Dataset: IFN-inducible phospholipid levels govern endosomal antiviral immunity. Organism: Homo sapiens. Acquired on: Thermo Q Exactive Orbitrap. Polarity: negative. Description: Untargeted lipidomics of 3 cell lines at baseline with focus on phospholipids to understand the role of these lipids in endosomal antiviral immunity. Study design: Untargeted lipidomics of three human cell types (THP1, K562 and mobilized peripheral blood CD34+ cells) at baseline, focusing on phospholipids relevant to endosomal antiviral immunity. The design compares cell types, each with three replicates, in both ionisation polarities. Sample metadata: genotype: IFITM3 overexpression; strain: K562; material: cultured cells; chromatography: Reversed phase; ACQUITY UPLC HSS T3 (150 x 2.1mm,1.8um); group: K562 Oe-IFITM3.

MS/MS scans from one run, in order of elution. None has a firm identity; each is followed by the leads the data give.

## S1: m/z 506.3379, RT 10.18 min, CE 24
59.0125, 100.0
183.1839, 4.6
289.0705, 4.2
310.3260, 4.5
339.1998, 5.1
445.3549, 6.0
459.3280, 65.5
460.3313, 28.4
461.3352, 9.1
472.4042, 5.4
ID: Candidate ion formulas, none certain: C31H44N3O3- (score 0.19, explains 77%). The spectrum may be mixed.

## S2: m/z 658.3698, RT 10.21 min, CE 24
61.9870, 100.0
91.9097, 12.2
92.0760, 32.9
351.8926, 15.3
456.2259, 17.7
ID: Candidate ion formulas, none certain: C33H57NO10P- (score 0.13, explains 73%).

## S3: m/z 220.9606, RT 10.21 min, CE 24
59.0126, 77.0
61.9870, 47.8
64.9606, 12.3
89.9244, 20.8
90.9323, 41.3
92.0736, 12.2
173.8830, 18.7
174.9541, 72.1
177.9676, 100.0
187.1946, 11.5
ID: Reads as inorganic or metal-containing ion. (p = 0.80)

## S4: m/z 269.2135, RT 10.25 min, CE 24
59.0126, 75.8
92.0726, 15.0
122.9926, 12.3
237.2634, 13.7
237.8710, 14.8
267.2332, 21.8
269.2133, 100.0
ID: Candidate ion formulas, none certain: C16H29O3- (score 0.17, explains 31%). The spectrum may be mixed.

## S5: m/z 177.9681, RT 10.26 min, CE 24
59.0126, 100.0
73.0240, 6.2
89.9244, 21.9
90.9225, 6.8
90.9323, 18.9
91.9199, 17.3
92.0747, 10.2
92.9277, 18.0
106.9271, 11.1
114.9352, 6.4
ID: Reads as inorganic or metal-containing ion. (p = 0.80)

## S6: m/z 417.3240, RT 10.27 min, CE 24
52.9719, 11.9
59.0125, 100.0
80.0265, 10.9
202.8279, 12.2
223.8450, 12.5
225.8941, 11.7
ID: Candidate ion formulas, none certain: C23H45O6- (score 0.22, explains 49%).

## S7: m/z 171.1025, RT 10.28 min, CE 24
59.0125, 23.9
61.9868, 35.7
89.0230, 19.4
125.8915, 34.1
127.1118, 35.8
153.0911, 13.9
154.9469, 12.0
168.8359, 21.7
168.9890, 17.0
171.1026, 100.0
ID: Ion formula probably C9H15O3-. The call may need more than this one scan. The spectrum may be mixed.

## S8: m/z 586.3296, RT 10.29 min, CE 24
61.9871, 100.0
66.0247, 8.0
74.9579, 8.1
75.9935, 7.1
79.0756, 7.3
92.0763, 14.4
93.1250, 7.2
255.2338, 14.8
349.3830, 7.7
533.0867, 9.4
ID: Candidate ion formulas, none certain: C26H54NO9P2- (score 0.28, explains 58%).

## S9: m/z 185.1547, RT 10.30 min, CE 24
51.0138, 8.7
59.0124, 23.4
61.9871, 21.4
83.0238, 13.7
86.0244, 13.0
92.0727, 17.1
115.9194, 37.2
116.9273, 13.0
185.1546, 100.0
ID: Ion formula probably C11H21O2-. This scan alone may not settle the call. The spectrum may be mixed.

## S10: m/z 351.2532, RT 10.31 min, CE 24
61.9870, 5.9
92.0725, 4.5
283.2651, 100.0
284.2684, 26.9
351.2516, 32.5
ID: Ion formula probably C21H35O4-. (p = 0.51)

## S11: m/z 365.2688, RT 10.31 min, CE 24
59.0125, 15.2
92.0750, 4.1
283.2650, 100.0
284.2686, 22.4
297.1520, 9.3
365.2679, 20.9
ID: Candidate ion formulas, none certain: C22H37O4- (score 0.38, explains 37%).

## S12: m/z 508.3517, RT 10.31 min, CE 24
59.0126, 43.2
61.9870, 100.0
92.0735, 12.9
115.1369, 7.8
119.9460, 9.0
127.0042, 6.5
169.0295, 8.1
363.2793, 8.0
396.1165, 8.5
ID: Candidate ion formulas, none certain: C29H51NO4P- (score 0.63, explains 74%); C25H50NO9- (score 0.23, explains 74%).

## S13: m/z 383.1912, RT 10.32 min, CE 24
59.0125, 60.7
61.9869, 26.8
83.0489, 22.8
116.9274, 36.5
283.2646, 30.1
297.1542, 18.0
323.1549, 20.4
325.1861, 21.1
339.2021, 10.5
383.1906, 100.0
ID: No confident match or formula. The spectrum may be mixed.

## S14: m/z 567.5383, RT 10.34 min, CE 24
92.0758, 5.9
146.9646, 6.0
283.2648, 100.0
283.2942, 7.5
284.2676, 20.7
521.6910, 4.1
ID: Ion formula C36H71O4-; adduct and structure open. This scan alone may not settle the call. (p = 0.91).
Peaks:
283.2648: C18H35O2-

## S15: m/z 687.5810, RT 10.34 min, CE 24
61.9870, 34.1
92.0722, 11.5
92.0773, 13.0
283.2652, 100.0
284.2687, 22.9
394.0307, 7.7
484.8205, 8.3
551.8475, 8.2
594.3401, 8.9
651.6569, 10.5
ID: Unassigned.
